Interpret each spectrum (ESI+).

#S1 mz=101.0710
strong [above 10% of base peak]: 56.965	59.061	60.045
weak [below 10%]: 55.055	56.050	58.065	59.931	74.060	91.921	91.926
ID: The ion is C4H9N2O+. Some main peaks are unassigned, so the spectrum may be mixed. Retention 14.8 min.

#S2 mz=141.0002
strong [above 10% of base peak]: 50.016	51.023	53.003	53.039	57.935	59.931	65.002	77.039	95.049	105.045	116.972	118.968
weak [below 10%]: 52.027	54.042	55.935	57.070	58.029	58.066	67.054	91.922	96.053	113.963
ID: The ion is C6H5O2S+. Likely class: Benzene and substituted derivatives. Retention 14.8 min.
Assigned peaks: 77.039 C6H5+ loss of O2S; 65.002 C4HO+ loss of C2H4OS; 53.039 C4H5+ loss of C2O2S; 53.003 C3HO+ loss of C3H4OS; 51.023 C4H3+ loss of C2H2O2S; 50.016 C4H2+•

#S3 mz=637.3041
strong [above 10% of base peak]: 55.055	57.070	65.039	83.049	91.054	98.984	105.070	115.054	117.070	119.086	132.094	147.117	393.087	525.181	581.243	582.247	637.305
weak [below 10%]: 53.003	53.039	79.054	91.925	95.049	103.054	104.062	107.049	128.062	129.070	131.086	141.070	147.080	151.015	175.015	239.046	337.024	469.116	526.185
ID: Tentatively CC(C)(C)c1ccc(OP2(=O)OCC3(CO2)COP(=O)(Oc2ccc(C(C)(C)C)cc2C(C)(C)C)OC3)c(C(C)(C)C)c1 (C33H50O8P2, [M+H]+). Retention 14.8 min.
Chance of each structure for C33H50O8P2 [M+H]+: CC(C)(C)c1ccc(OP2(=O)OCC3(CO2)COP(=O)(Oc2ccc(C(C)(C)C)cc2C(C)(C)C)OC3)c(C(C)(C)C)c1 0.68; something else 0.32
Assigned peaks: 637.305 precursor; 581.243 C29H43O8P2+ loss of C4H8; 525.181 C25H35O8P2+; 469.116 C21H27O8P2+; 393.087 C15H23O8P2+; 175.015 C6H8O4P+; 151.015 C4H8O4P+; 147.117 C11H15+; 141.070 C11H9+; 132.094 C10H12+•; 129.070 C10H9+; 119.086 C9H11+; 117.070 C9H9+; 115.054 C9H7+; 105.070 C8H9+; 98.984 H4O4P+; 95.049 C6H7O+; 91.054 C7H7+; 83.049 C5H7O+; 79.054 C6H7+; 65.039 C5H5+; 57.070 C4H9+; 55.055 C4H7+; 53.039 C4H5+

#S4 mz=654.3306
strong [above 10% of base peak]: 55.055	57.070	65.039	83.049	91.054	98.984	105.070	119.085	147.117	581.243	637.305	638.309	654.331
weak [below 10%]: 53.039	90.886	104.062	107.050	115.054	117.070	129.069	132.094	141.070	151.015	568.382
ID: Tentatively CC(C)(C)c1ccc(OP2(=O)OCC3(CO2)COP(=O)(Oc2ccc(C(C)(C)C)cc2C(C)(C)C)OC3)c(C(C)(C)C)c1 (C33H50O8P2, [M+NH4]+). Retention 14.9 min.
Chance of each structure for C33H50O8P2 [M+NH4]+: CC(C)(C)c1ccc(OP2(=O)OCC3(CO2)COP(=O)(Oc2ccc(C(C)(C)C)cc2C(C)(C)C)OC3)c(C(C)(C)C)c1 0.65; something else 0.35
Assigned peaks: 654.331 precursor; 637.305 C33H51O8P2+ loss of NH3; 581.243 C29H43O8P2+ loss of C4H11N; 151.015 C4H8O4P+; 147.117 C11H15+; 141.070 C11H9+; 129.069 C10H9+; 119.085 C9H11+; 117.070 C9H9+; 115.054 C9H7+; 105.070 C8H9+; 98.984 H4O4P+; 91.054 C7H7+; 83.049 C5H7O+; 65.039 C5H5+; 57.070 C4H9+; 55.055 C4H7+

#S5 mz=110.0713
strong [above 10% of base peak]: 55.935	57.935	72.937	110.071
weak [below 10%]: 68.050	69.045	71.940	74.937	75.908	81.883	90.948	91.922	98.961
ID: Reads as inorganic or metal-containing ion. A better scan would help confirm this. Retention 14.9 min.

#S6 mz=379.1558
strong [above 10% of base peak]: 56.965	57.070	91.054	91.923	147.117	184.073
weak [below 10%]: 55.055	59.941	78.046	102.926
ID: Candidate ion formulas, none certain: C23H23O5+ 0.12. Small ions: 147.117 C11H15+, 91.054 C7H7+, 57.070 C4H9+, 55.055 C4H7+. Retention 14.9 min.

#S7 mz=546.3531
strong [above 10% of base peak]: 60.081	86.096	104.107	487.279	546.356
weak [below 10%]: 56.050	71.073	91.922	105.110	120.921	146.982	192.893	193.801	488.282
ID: C26H54NNaO7P+; most likely C26H54NO7P as [M+Na]+. No structure assigned. Likely class: Glycerophospholipids. Retention 14.9 min.
Assigned peaks: 546.356 precursor; 487.279 C23H45NaO7P+ loss of C3H9N; 146.982 C2H5NaO4P+; 104.107 C5H14NO+; 86.096 C5H12N+; 60.081 C3H10N+; 56.050 C3H6N+

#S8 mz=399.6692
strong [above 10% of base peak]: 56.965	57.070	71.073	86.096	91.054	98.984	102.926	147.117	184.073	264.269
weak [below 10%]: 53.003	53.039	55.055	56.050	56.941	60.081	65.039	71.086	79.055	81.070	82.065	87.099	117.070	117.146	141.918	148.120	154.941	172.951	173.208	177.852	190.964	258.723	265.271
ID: Small ions: 147.117 C11H15+, 117.070 C9H9+, 91.054 C7H7+, 86.096 C5H12N+, 57.070 C4H9+, 56.050 C3H6N+, 55.055 C4H7+. Retention 14.9 min.

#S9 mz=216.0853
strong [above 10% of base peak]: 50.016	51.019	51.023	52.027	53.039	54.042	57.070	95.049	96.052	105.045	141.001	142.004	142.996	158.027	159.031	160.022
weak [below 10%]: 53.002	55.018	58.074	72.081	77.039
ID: Candidate ion formulas, none certain: C9H14NO5+ 0.09. Losses from the precursor: C4H8 to 160.022. Small ions: 105.045 C6H5N2+, 57.070 C4H9+, 53.039 C4H5+, 51.023 C4H3+. Retention 14.9 min.

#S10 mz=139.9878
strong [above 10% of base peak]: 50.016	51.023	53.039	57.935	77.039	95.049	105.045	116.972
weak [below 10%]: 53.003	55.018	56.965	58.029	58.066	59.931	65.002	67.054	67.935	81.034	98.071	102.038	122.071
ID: No confident match or formula. Retention 14.9 min.

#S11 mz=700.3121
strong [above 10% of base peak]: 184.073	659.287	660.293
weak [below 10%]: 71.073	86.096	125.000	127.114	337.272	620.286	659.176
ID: Candidate ion formulas, none certain: C40H46NO10+ 0.25. Small ions: 86.096 C5H12N+. Retention 14.9 min.

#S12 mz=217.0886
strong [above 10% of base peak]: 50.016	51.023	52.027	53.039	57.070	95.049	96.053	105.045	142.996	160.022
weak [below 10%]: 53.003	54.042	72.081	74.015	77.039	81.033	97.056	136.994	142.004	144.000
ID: Candidate ion formulas, none certain: C10H17O3S+ 0.15. Small ions: 57.070 C4H9+, 53.039 C4H5+, 51.023 C4H3+. Retention 14.9 min.

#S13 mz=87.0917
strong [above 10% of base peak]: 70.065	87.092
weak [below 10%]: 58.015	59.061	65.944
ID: C4H11N2+; most likely C4H10N2 as [M+H]+. No structure assigned. Retention 14.9 min.
Assigned peaks: 87.092 precursor; 70.065 C4H8N+ loss of NH3; 59.061 C2H7N2+ loss of C2H4

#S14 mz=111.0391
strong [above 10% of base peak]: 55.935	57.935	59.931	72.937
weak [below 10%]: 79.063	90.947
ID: Reads as inorganic or metal-containing ion. Retention 14.9 min.

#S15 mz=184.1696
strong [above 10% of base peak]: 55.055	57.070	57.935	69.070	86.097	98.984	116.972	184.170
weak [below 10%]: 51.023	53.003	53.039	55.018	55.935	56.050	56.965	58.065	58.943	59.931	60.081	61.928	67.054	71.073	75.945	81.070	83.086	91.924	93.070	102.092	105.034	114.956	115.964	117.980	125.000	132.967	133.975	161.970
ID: Tentative composition C11H22NO+. Retention 14.9 min.
Assigned peaks: 184.170 precursor; 102.092 C5H12NO+ loss of C6H10; 93.070 C7H9+ loss of C4H13NO; 86.097 C5H12N+ loss of C6H10O; 83.086 C6H11+; 81.070 C6H9+; 69.070 C5H9+; 67.054 C5H7+; 60.081 C3H10N+; 58.065 C3H8N+; 57.070 C4H9+; 56.050 C3H6N+; 55.055 C4H7+; 55.018 C3H3O+; 53.039 C4H5+; 53.003 C3HO+; 51.023 C4H3+

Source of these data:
Source: Homo sapiens
MS platform: Q Exactive
Clinical group: first episode psychosis
Material: plasma
Project: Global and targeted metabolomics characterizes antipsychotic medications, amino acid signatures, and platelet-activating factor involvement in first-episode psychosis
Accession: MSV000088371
